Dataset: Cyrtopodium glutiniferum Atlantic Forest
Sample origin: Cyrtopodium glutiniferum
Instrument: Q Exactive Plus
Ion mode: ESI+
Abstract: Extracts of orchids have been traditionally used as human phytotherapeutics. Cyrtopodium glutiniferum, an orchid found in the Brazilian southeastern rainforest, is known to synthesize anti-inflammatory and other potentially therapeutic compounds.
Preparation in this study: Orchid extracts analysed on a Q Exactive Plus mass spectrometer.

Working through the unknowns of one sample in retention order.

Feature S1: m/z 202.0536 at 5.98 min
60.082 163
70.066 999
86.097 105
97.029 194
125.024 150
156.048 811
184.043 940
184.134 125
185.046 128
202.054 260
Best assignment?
Ion C8H12NO3S+, likely [M+H]+ of C8H11NO3S; structure open.
Peaks:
- 202.054: precursor
- 184.043: C8H10NO2S+ (loss of H2O)
- 156.048: C7H10NOS+ (loss of CH2O2)
- 125.024: C6H5O3+ (loss of C2H7NS)
- 97.029: C5H5O2+ (loss of C3H7NOS)
- 86.097: C5H12N+ (loss of C3O3S)
- 70.066: C4H8N+ (loss of C4H4O3S)

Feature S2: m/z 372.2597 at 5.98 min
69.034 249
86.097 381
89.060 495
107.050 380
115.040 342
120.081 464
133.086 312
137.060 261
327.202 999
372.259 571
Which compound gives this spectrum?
Precursor loses C2H7N to 327.202. By mass alone: 133.086 C6H13O3+, 120.081 C8H10N+, 115.040 C5H7O3+, 107.050 C7H7O+, 89.060 C4H9O2+, 86.097 C5H12N+, 69.034 C4H5O+. Commonly read as 133.086 (polyethylene glycol unit), 120.081 (phenylalanine immonium), 89.060 (polyethylene glycol unit), though other structures fit. No formula scored well. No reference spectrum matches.

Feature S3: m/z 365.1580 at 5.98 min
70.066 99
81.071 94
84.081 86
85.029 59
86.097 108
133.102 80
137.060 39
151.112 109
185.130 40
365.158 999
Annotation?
By mass alone: 151.112 C10H15O+, 133.102 C10H13+, 86.097 C5H12N+, 85.029 C4H5O2+, 84.081 C5H10N+, 81.071 C6H9+, 70.066 C4H8N+. Commonly read as 86.097 (leucine or isoleucine immonium), 84.081 (lysine or pipecolate immonium), 70.066 (proline immonium), though other structures fit. No formula scored well. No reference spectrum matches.

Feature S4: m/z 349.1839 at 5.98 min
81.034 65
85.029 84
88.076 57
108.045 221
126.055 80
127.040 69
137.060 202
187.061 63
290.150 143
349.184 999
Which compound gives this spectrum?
By mass alone: 127.040 C6H7O3+, 126.055 C6H8NO2+, 108.045 C6H6NO+, 88.076 C4H10NO+, 85.029 C4H5O2+, 81.034 C5H5O+. No formula scored well. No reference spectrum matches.

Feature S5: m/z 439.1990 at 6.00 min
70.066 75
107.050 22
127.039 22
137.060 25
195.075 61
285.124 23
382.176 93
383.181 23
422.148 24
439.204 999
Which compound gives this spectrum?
By mass alone: 127.039 C6H7O3+, 107.050 C7H7O+. No formula scored well. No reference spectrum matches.

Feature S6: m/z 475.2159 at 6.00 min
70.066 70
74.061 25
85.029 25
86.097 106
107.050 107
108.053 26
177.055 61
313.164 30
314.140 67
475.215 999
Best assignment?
Precursor loses C6H10O5 to 313.164. By mass alone: 107.050 C7H7O+, 86.097 C5H12N+, 74.061 C3H8NO+, 70.066 C4H8N+. Commonly read as 86.097 (leucine or isoleucine immonium), 70.066 (proline immonium), though other structures fit. No formula scored well. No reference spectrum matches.

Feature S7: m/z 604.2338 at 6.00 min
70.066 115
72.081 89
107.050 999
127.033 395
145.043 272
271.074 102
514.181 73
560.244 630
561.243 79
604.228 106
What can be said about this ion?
By mass alone: 107.050 C7H7O+, 72.081 C4H10N+, 70.066 C4H8N+. No formula scored well. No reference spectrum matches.

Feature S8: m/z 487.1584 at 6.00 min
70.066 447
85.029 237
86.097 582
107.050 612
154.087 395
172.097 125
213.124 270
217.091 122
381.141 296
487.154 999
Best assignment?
By mass alone: 154.087 C8H12NO2+, 107.050 C7H7O+, 86.097 C5H12N+, 85.029 C4H5O2+. No formula scored well. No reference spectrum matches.

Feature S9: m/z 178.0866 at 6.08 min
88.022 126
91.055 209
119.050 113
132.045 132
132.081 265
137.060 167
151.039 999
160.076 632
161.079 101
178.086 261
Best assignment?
Ion C10H12NO2+, likely [M+H]+ of C10H11NO2; structure open.
Peaks:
- 178.086: precursor
- 160.076: C10H10NO+ (loss of H2O)
- 137.060: C8H9O2+ (loss of C2H3N)
- 132.081: C9H10N+ (loss of CH2O2)
- 132.045: C8H6NO+ (loss of C2H6O)
- 119.050: C8H7O+ (loss of C2H5NO)
- 91.055: C7H7+ (loss of C3H5NO2)

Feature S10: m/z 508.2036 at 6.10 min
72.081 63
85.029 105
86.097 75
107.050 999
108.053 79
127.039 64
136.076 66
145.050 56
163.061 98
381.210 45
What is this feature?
Ion C21H34NO13+, likely [M+NH4]+ of C21H30O13; structure open. Class: Organooxygen compounds.
Peaks:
- 163.061: C6H11O5+
- 145.050: C6H9O4+
- 127.039: C6H7O3+
- 107.050: C7H7O+
- 85.029: C4H5O2+

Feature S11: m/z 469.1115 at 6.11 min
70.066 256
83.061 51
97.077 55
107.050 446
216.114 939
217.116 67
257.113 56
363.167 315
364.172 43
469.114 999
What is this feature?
By mass alone: 107.050 C7H7O+, 97.077 C5H9N2+. No formula scored well. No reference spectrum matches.

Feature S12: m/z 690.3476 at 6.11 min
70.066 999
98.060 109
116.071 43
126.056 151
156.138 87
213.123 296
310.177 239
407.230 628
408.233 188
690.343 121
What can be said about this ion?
By mass alone: 126.056 C6H8NO2+, 98.060 C5H8NO+, 70.066 C4H8N+. Commonly read as 70.066 (proline immonium), though other structures fit. No formula scored well. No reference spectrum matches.

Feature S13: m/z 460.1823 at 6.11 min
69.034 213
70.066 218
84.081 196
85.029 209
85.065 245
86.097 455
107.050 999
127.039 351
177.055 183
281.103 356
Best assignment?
Best ion formula, uncertain: C20H30NO11+.
Peaks:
- 281.103: C14H17O6+ (loss of C6H13NO5)
- 177.055: C10H9O3+
- 127.039: C6H7O3+
- 107.050: C7H7O+
- 85.065: C5H9O+
- 85.029: C4H5O2+
- 69.034: C4H5O+

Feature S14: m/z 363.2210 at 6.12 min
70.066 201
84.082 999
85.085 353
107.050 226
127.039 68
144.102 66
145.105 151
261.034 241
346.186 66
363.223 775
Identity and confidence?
By mass alone: 107.050 C7H7O+, 84.082 C5H10N+, 70.066 C4H8N+. Commonly read as 84.082 (lysine or pipecolate immonium), 70.066 (proline immonium), though other structures fit. No formula scored well. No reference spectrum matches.

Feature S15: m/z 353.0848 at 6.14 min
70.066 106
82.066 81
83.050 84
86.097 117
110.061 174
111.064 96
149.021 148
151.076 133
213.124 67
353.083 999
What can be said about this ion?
By mass alone: 110.061 C6H8NO+, 86.097 C5H12N+, 83.050 C5H7O+, 82.066 C5H8N+, 70.066 C4H8N+. Commonly read as 86.097 (leucine or isoleucine immonium), 70.066 (proline immonium), though other structures fit. No formula scored well. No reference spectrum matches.
